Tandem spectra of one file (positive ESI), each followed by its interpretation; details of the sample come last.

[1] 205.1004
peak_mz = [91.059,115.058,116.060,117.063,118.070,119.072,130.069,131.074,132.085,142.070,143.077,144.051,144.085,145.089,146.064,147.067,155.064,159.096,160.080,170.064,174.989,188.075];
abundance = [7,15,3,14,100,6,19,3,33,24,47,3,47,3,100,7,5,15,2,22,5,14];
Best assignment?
C11H13N2O2+; most likely C11H12N2O2 as [M+H]+. No structure assigned. Much of the strong signal is not assigned to this ion. Eluted at 91 s.

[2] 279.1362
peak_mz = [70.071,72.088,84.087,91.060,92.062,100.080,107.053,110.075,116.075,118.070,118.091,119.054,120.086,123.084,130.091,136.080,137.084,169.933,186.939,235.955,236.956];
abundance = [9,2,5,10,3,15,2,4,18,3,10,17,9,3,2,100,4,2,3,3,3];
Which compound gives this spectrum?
C14H19N2O4+; most likely C14H18N2O4 as [M+H]+. No structure assigned. Much of the strong signal is not assigned to this ion. Eluted at 104 s.

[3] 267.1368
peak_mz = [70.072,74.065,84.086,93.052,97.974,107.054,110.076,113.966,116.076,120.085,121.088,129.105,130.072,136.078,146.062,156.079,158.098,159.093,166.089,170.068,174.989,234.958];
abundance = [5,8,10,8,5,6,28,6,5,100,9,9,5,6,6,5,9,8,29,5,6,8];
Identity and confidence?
Best ion formula, uncertain: C13H19N2O4+. A better scan would help confirm this. Much of the strong signal is not assigned to this ion. Eluted at 104 s.

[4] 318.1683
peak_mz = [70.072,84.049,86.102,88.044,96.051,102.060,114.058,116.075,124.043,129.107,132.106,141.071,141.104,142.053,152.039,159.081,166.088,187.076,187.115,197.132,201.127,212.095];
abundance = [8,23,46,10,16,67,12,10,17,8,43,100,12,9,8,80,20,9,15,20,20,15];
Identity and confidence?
The ion is C13H24N3O6+. A better scan would help confirm this. Much of the strong signal is not assigned to this ion. Eluted at 106 s.

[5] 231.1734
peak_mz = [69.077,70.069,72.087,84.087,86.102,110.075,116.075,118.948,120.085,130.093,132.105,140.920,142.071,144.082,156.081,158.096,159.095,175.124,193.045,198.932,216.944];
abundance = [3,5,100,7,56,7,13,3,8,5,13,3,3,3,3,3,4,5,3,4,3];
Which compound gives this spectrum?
The ion is C11H23N2O3+. A better scan would help confirm this. Much of the strong signal is not assigned to this ion. Eluted at 107 s.

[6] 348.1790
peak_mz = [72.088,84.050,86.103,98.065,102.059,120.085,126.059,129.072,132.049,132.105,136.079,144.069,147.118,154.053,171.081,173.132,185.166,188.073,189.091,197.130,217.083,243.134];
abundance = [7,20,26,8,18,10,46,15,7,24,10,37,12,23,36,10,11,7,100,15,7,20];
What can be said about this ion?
C14H26N3O7+; most likely C14H25N3O7 as [M+H]+. No structure assigned. A better scan would help confirm this. Eluted at 108 s.
Possible structures for C14H25N3O7 [M+H]+ (probability): 10% Ser-Glu-Leu, CC(C)CC(NC(=O)C(CCC(=O)O)NC(=O)C(N)CO)C(=O)O | 8% Ser-Glu-Ile, CCC(C)C(NC(=O)C(CCC(=O)O)NC(=O)C(N)CO)C(=O)O | 82% other
Peaks: 243.134: C11H19N2O4+ (C3H7NO3 lost) | 217.083: C8H13N2O5+ (C6H13NO2 lost) | 197.130: C10H17N2O2+ (C4H9NO5 lost) | 188.073: C11H10NO2+ (C3H16N2O5 lost) | 185.166: C10H21N2O+ (C4H5NO6 lost) | 173.132: C13H17+ (CH9N3O7 lost) | 171.081: C12H11O+ (C2H15N3O6 lost) | 147.118: C11H15+

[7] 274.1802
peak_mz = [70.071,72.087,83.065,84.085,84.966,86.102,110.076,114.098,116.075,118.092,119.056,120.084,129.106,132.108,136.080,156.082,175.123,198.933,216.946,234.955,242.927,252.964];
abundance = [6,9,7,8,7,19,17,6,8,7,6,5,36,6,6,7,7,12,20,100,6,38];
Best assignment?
No formula scored well. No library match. Eluted at 108 s.

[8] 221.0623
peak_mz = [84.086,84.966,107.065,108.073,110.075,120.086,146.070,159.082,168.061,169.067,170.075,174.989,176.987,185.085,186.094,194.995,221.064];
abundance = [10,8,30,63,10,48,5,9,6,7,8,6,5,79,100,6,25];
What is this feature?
Best ion formula, uncertain: C9H15Cl2N2+. A better scan would help confirm this. Eluted at 109 s.
Peaks: 221.064: C9H15Cl2N2+ precursor | 185.085: C9H14ClN2+ (HCl lost) | 170.075: C9H13ClN+ (H2ClN lost)

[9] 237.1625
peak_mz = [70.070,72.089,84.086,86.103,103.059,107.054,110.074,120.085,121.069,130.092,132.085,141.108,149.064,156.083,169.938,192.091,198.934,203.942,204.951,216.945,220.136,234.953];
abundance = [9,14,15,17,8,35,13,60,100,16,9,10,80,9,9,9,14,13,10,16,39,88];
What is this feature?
Mass differences fit NH3 to 220.136. No formula scored well. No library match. Eluted at 116 s.

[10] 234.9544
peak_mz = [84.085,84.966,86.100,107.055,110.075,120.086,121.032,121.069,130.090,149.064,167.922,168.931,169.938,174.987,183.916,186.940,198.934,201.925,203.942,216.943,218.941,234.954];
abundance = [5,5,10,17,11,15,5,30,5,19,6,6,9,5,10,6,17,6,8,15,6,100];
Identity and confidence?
Reads as inorganic or metal-containing ion. A better scan would help confirm this. Eluted at 120 s.

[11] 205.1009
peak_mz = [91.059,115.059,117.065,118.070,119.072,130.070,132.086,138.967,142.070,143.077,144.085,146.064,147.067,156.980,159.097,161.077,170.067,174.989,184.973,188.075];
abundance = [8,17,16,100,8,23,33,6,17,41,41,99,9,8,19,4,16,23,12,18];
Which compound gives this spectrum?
C11H13N2O2+; most likely C11H12N2O2 as [M+H]+. No structure assigned. Much of the strong signal is not assigned to this ion. Eluted at 122 s.

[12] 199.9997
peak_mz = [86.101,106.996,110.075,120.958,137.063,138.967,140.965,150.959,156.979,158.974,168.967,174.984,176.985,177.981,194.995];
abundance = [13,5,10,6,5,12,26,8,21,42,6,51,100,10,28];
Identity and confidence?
Reads as inorganic or metal-containing ion. Eluted at 124 s.

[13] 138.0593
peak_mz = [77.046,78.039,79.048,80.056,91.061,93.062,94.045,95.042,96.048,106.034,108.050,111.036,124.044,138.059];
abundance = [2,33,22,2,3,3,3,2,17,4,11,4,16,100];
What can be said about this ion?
Mass differences fit CH2O to 108.050, CH4O to 106.034, C2H2O to 96.048. No formula scored well. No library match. Eluted at 132 s.

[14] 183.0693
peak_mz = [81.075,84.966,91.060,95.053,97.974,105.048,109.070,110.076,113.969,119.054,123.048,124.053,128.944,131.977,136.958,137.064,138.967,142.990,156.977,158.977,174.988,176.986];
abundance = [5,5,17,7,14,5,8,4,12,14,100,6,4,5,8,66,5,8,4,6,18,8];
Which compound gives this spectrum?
Mass differences fit CH2O2 to 137.064, C2H4O2 to 123.048, CH2O2 + H2O to 119.054. Candidate ion formulas, none certain: C6H15O4S+ 0.42. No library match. Eluted at 137 s.

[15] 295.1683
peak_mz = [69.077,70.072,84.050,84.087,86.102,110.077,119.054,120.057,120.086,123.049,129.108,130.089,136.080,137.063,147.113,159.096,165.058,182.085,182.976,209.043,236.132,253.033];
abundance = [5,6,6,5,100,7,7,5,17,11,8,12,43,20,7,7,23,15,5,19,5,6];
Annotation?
Best ion formula, uncertain: C15H23N2O4+. A better scan would help confirm this. Much of the strong signal is not assigned to this ion. Eluted at 139 s.

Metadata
Organism: Mus musculus
Instrument: impact
Material: feces
Extract: 50% methanol
Latitude and longitude as deposited: 32.84 N, 117.26 W
Infection phase: post
Treatment: uninfected control
Time: day 64 post-infection
Health: healthy
Method: LC-MS C18 positive ESI, maXis Impact
